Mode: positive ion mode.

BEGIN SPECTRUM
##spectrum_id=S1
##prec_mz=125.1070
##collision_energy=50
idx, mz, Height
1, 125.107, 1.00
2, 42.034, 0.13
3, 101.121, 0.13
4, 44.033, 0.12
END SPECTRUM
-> Composition C7H13N2+; not identified further. Retention time: 1.6 min.

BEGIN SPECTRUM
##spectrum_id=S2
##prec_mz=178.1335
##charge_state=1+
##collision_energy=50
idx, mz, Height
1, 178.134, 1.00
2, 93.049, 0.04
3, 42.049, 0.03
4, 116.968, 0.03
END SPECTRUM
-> Best ion formula, uncertain: C10H16N3+. This ion alone may not settle the call. Retention time: 1.6 min.

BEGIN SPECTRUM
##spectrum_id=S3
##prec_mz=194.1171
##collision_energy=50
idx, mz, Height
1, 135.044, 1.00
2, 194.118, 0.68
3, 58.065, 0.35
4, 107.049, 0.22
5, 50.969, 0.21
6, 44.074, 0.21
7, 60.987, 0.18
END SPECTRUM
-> Precursor loses C3H9N to 135.044. No confident formula. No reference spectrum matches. Retention time: 1.6 min.

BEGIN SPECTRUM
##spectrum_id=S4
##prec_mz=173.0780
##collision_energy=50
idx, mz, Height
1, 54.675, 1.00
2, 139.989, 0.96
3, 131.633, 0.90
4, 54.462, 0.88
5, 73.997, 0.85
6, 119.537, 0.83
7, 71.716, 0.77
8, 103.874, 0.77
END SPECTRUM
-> Composition C6H14NaO4+; not identified further. This ion alone may not settle the call. Some main peaks are unassigned, so the spectrum may be mixed. Retention time: 1.6 min.

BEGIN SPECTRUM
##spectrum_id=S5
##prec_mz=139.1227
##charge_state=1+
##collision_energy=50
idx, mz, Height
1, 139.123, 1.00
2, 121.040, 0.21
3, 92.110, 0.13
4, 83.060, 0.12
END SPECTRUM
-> Composition C8H15N2+; not identified further. Retention time: 1.6 min.

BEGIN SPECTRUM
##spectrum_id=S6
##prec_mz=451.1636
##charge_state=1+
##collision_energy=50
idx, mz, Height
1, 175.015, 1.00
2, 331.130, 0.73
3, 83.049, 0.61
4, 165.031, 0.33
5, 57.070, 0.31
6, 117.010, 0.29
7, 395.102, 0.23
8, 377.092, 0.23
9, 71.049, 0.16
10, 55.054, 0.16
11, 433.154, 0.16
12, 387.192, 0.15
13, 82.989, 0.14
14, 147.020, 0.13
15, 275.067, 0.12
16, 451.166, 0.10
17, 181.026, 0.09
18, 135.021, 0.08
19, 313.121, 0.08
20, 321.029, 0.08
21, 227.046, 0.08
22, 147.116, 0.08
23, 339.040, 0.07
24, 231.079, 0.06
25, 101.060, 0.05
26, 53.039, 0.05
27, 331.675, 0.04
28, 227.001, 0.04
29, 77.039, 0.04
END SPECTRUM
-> Best ion formula, uncertain: C19H33O8P2+. Retention time: 1.6 min.
Assigned peaks: 53.039 C4H5+; 55.054 C4H7+; 57.070 C4H9+; 71.049 C4H7O+; 82.989 H4O3P+; 83.049 C5H7O+; 101.060 C5H9O2+; 135.021 C4H8O3P+; 147.020 C5H8O3P+; 147.116 C11H15+; 165.031 C5H10O4P+; 175.015 C6H8O4P+; 181.026 C5H10O5P+; 227.046 C10H12O4P+; 231.079 C10H16O4P+; 321.029 C11H15O7P2+ (loss of C8H18O); 339.040 C11H17O8P2+ (loss of C8H16); 377.092 C15H23O7P2+ (loss of C4H10O); 395.102 C15H25O8P2+ (loss of C4H8); 433.154 C19H31O7P2+ (loss of H2O); 451.166 C19H33O8P2+ (precursor)

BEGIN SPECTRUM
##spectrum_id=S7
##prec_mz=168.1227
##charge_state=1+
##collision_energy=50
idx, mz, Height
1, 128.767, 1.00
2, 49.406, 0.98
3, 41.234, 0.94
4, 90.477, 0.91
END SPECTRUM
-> Composition C6H18NO4+; not identified further. This ion alone may not settle the call. Some main peaks are unassigned, so the spectrum may be mixed. Retention time: 1.6 min.

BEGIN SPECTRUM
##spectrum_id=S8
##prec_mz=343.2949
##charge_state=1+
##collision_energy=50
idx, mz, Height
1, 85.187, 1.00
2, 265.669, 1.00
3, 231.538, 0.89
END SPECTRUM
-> Best ion formula, uncertain: C19H39N2O3+. A better scan would help confirm this. Some main peaks are unassigned, so the spectrum may be mixed. Retention time: 1.6 min.

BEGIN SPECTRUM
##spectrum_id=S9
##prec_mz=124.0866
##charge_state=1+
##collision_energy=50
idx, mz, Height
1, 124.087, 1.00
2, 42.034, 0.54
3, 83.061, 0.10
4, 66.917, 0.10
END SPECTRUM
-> Ion C6H10N3+, likely [M+H]+ of C6H9N3; structure open. The spectrum may be mixed. Retention time: 1.6 min.
Assigned peaks: 42.034 C2H4N+ (loss of C4H6N2); 83.061 C4H7N2+ (loss of C2H3N); 124.087 C6H10N3+ (precursor)
Possible structures for C6H9N3 [M+H]+ (probability): 3,3'-Iminobispropanenitrile, N#CCCNCCC#N: 26%; 2,5-dimethylpyrimidin-4-amine, Cc1ncc(C)c(N)n1: 19%; not listed: 55%

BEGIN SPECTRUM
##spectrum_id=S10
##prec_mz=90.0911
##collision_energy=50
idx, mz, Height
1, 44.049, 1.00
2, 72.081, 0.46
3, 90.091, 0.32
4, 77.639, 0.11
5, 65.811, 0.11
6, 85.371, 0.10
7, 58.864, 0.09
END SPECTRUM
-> Ion C4H12NO+, likely [M+H]+ of C4H11NO; structure open. The spectrum may be mixed. Retention time: 1.6 min.
Assigned peaks: 44.049 C2H6N+ (loss of C2H6O); 72.081 C4H10N+ (loss of H2O); 90.091 C4H12NO+ (precursor)
Possible structures for C4H11NO [M+H]+ (probability): 2-(ethylamino)ethanol, CCNCCO: 27%; Dimethylethanolamine, CN(C)CCO: 25%; 3-(methylamino)propan-1-ol, CNCCCO: 5%; not listed: 43%

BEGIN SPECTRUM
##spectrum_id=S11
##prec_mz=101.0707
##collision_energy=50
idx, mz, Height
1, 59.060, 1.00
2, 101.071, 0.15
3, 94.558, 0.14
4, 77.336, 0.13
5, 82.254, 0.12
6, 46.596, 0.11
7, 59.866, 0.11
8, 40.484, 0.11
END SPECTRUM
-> Ion C4H9N2O+, likely [M+H]+ of C4H8N2O; structure open. A better scan would help confirm this. Retention time: 1.6 min.
Assigned peaks: 59.060 C2H7N2+ (loss of C2H2O); 101.071 C4H9N2O+ (precursor)

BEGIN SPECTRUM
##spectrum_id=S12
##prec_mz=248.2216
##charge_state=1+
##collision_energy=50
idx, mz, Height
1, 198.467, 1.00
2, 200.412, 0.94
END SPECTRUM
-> Composition C13H30NO3+; not identified further. A better scan would help confirm this. Some main peaks are unassigned, so the spectrum may be mixed. Retention time: 1.6 min.

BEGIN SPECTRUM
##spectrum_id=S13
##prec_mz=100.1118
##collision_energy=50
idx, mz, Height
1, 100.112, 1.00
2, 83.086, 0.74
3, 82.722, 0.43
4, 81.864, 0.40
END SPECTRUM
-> Composition C6H14N+; not identified further. A better scan would help confirm this. Retention time: 1.6 min.

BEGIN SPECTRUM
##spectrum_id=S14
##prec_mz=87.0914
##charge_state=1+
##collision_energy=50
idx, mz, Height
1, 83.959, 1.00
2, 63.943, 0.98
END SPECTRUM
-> Composition C4H11N2+; not identified further. A better scan would help confirm this. Some main peaks are unassigned, so the spectrum may be mixed. Retention time: 1.6 min.

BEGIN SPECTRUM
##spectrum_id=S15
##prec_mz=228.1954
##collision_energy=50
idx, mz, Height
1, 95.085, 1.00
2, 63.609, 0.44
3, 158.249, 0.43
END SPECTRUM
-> Composition C13H26NO2+; not identified further. A better scan would help confirm this. Retention time: 1.6 min.
Assigned peaks: 95.085 C7H11+ (loss of C6H15NO2)

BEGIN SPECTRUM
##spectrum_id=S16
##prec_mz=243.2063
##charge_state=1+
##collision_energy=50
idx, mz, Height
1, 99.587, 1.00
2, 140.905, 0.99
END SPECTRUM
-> Best ion formula, uncertain: C13H27N2O2+. This ion alone may not settle the call. Some main peaks are unassigned, so the spectrum may be mixed. Retention time: 1.6 min.

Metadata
Acquired on: Thermo Orbitrap Exploris 240
Sample: run type: blank
Dataset: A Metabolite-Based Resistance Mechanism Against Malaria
